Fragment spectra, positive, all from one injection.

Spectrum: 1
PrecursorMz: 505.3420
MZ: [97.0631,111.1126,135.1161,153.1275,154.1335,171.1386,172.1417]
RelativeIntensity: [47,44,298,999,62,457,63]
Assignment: Likely Rha-C10-C10, CCCCCCCC(CC(=O)O)OC(=O)CC(CCCCCCC)OC1OC(C)C(O)C(O)C1O or a close isomer (C26H48O9, [M+H]+). Class: Fatty Acyls. Retention time: 321 s.
Chance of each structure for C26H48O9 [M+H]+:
Rha-C10-C10, CCCCCCCC(CC(=O)O)OC(=O)CC(CCCCCCC)OC1OC(C)C(O)C(O)C1O, p=80%
something else, p=20%
Assigned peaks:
m/z 97.0631 C6H9O+
m/z 135.1161 C10H15+
m/z 153.1275 C10H17O+
m/z 171.1386 C10H19O2+

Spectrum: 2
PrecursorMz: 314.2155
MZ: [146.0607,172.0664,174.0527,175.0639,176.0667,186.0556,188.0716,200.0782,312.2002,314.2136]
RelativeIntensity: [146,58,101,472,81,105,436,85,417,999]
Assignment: Likely metal adduct ion. Retention time: 312 s.

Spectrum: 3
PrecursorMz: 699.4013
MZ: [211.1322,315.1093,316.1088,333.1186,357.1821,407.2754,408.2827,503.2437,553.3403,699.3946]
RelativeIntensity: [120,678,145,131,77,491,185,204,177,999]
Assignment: Best ion formula, uncertain: C34H60NaO13+. A better scan would help confirm this. Retention time: 314 s.
Assigned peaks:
m/z 315.1093 C14H19O8+
m/z 699.3946 precursor

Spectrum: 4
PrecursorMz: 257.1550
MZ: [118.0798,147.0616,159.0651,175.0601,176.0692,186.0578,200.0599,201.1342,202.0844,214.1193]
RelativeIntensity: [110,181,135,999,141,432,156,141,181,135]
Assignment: Best ion formula, uncertain: C17H21O2+. This ion alone may not settle the call. Some main peaks are unassigned, so the spectrum may be mixed. Retention time: 302 s.

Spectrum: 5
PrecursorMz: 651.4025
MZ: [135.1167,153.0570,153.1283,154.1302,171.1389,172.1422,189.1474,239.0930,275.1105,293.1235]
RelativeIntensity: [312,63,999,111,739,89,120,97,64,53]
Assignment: [M+H]+ of C32H58O13; a weak lead is Rha-Rha-C10-C10, CCCCCCCC(CC(=O)O)OC(=O)CC(CCCCCCC)OC1OC(C)C(O)C(O)C1OC1OC(C)C(O)C(O)C1O or something close to it. Class: Fatty Acyls. Retention time: 296 s.
Chance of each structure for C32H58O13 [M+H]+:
Rha-Rha-C10-C10, CCCCCCCC(CC(=O)O)OC(=O)CC(CCCCCCC)OC1OC(C)C(O)C(O)C1OC1OC(C)C(O)C(O)C1O, p=50%
CCCCCCCC(CC(=O)O)OC(=O)CC(CCCCCCC)OC1OC(C)C(O)C(OC2OC(C)C(O)C(O)C2O)C1O, p=8%
something else, p=42%
Assigned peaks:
m/z 135.1167 C10H15+
m/z 153.1283 C10H17O+
m/z 171.1389 C10H19O2+
m/z 189.1474 C10H21O3+
m/z 239.0930 C12H15O5+
m/z 275.1105 C12H19O7+
m/z 293.1235 C12H21O8+

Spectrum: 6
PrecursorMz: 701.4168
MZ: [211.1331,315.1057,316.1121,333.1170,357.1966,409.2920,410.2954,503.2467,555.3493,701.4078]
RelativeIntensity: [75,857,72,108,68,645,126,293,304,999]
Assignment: [M+Na]+ of C34H62O13; a weak lead is CCCCCCCCCC(CC(=O)O)OC(=O)CC(CCCCCCC)OC1OC(C)C(O)C(O)C1OC1OC(C)C(O)C(O)C1O or something close to it. Class: Fatty Acyls. Retention time: 329 s.
Chance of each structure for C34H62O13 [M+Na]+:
CCCCCCCCCC(CC(=O)O)OC(=O)CC(CCCCCCC)OC1OC(C)C(O)C(O)C1OC1OC(C)C(O)C(O)C1O, p=38%
something else, p=62%
Assigned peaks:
m/z 211.1331 C12H19O3+
m/z 555.3493 C28H52NaO9+
m/z 701.4078 precursor

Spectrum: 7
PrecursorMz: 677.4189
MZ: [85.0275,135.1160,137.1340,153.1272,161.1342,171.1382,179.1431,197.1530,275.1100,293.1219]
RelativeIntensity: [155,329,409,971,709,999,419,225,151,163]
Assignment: Best ion formula, uncertain: C34H61O13+. A better scan would help confirm this. Retention time: 315 s.
Chance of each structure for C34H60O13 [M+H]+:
CCCCCC=CCCC(CC(=O)OC(CCCCCCC)CC(=O)O)OC1OC(C)C(O)C(O)C1OC1OC(C)C(O)C(O)C1O, p=17%
CCCCCCC=CCC(CC(=O)O)OC(=O)CC(CCCCCCC)OC1OC(C)C(O)C(O)C1OC1OC(C)C(O)C(O)C1O, p=6%
something else, p=77%
Assigned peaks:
m/z 85.0275 C4H5O2+
m/z 135.1160 C10H15+
m/z 137.1340 C10H17+
m/z 153.1272 C10H17O+
m/z 161.1342 C12H17+
m/z 171.1382 C10H19O2+
m/z 179.1431 C12H19O+
m/z 197.1530 C12H21O2+
m/z 275.1100 C12H19O7+
m/z 293.1219 C12H21O8+

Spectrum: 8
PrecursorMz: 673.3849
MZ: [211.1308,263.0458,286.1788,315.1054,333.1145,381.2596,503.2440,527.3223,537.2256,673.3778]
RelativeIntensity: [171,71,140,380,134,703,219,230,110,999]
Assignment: [M+Na]+ of C32H58O13; a weak lead is Rha-Rha-C10-C10, CCCCCCCC(CC(=O)O)OC(=O)CC(CCCCCCC)OC1OC(C)C(O)C(O)C1OC1OC(C)C(O)C(O)C1O or something close to it. Class: Fatty Acyls. Retention time: 296 s.
Chance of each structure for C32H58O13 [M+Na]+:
Rha-Rha-C10-C10, CCCCCCCC(CC(=O)O)OC(=O)CC(CCCCCCC)OC1OC(C)C(O)C(O)C1OC1OC(C)C(O)C(O)C1O, p=61%
CCCCCCCC(CC(=O)O)OC(=O)CC(CCCCCCC)OC1OC(C)C(O)C(OC2OC(C)C(O)C(O)C2O)C1O, p=6%
CCCCCCCC(CC(=O)O)OC(=O)CC(CCCCCCC)OC1(OC2OC(C)C(O)C(O)C2O)COC(C)C(O)C1O, p=5%
CCCCCC(C)C(CC(=O)O)OC(=O)CC(OC1OC(C)C(O)C(O)C1OC1OC(C)C(O)C(O)C1O)C(C)CCCCC, p=4%
something else, p=24%

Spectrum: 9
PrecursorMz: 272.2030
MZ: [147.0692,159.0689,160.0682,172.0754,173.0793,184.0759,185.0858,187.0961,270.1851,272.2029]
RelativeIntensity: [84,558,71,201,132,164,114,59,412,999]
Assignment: Best ion formula, uncertain: C18H26NO+. A better scan would help confirm this. Retention time: 304 s.

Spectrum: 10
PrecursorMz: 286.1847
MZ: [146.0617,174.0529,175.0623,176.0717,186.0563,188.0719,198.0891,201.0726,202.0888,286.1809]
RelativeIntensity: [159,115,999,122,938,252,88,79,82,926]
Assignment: Likely calcium adduct ion: CaC15H29NNa+. Retention time: 324 s.

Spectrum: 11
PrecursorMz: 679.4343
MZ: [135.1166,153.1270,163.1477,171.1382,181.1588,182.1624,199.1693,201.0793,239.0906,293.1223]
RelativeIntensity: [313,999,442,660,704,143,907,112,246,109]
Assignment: [M+H]+ of C34H62O13; a weak lead is CCCCCCCCCC(CC(=O)OC(CCCCCCC)CC(=O)O)OC1OC(C)C(O)C(O)C1OC1OC(C)C(O)C(O)C1O or something close to it. Class: Fatty Acyls. Retention time: 329 s.
Chance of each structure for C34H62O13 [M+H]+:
CCCCCCCCCC(CC(=O)OC(CCCCCCC)CC(=O)O)OC1OC(C)C(O)C(O)C1OC1OC(C)C(O)C(O)C1O, p=18%
CCCCCCCCCC(CC(=O)O)OC(=O)CC(CCCCCCC)OC1OC(C)C(O)C(O)C1OC1OC(C)C(O)C(O)C1O, p=14%
something else, p=68%
Assigned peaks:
m/z 135.1166 C10H15+
m/z 153.1270 C10H17O+
m/z 163.1477 C12H19+
m/z 171.1382 C10H19O2+
m/z 181.1588 C12H21O+
m/z 199.1693 C12H23O2+
m/z 239.0906 C12H15O5+
m/z 293.1223 C12H21O8+

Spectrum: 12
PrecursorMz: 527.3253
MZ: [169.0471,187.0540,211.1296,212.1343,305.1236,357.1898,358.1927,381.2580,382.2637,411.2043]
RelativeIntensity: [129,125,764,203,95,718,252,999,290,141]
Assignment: Likely Rha-C10-C10, CCCCCCCC(CC(=O)O)OC(=O)CC(CCCCCCC)OC1OC(C)C(O)C(O)C1O or a close isomer (C26H48O9, [M+Na]+). Class: Fatty Acyls. Retention time: 318 s.
Chance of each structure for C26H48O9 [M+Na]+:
Rha-C10-C10, CCCCCCCC(CC(=O)O)OC(=O)CC(CCCCCCC)OC1OC(C)C(O)C(O)C1O, p=78%
something else, p=22%
Assigned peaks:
m/z 169.0471 C6H10NaO4+
m/z 211.1296 C10H20NaO3+
m/z 381.2580 C20H38NaO5+

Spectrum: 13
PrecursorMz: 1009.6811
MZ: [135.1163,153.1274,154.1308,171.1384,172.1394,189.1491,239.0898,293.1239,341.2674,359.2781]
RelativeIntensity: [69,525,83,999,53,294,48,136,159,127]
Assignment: [2M+H]+ of C26H48O9; a weak lead is Rha-C10-C10, CCCCCCCC(CC(=O)O)OC(=O)CC(CCCCCCC)OC1OC(C)C(O)C(O)C1O or something close to it. This ion alone may not settle the call. Retention time: 322 s.
Assigned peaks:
m/z 135.1163 C10H15+
m/z 153.1274 C10H17O+
m/z 171.1384 C10H19O2+
m/z 189.1491 C10H21O3+
m/z 239.0898 C12H15O5+
m/z 293.1239 C12H21O8+
m/z 341.2674 C20H37O4+
m/z 359.2781 C20H39O5+

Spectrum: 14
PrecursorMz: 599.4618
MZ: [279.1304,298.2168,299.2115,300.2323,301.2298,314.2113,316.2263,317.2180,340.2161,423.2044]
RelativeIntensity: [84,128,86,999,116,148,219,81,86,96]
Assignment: Best ion formula, uncertain: C40H59N2O2+. This ion alone may not settle the call. Retention time: 307 s.
Assigned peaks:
m/z 298.2168 C20H28NO+
m/z 299.2115 C19H27N2O+
m/z 300.2323 C20H30NO+
m/z 301.2298 C19H29N2O+
m/z 314.2113 C20H28NO2+
m/z 316.2263 C20H30NO2+

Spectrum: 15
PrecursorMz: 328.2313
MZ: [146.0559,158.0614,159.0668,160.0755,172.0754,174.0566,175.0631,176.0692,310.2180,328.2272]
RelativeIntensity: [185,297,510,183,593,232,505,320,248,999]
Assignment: Ion C21H30NO2+, likely [M+H]+ of C21H29NO2; structure open. A better scan would help confirm this. Retention time: 302 s.
Chance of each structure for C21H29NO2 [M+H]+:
CCCCCCC=CCCCCc1cc(O)c2ccccc2[n+]1[O-] (in silico), p=9%
1-hydroxy-3-methyl-2-[(E)-undec-2-enyl]quinolin-4-one, CCCCCCCCC=CCc1c(C)c(=O)c2ccccc2n1O, p=6%
something else, p=85%
Assigned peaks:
m/z 158.0614 C10H8NO+
m/z 160.0755 C10H10NO+
m/z 172.0754 C11H10NO+
m/z 174.0566 C10H8NO2+
m/z 176.0692 C10H10NO2+
m/z 310.2180 C21H28NO+ loss of H2O
m/z 328.2272 precursor

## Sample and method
Sample origin: Pseudomonas aeruginosa
MS platform: microTOF LC
Run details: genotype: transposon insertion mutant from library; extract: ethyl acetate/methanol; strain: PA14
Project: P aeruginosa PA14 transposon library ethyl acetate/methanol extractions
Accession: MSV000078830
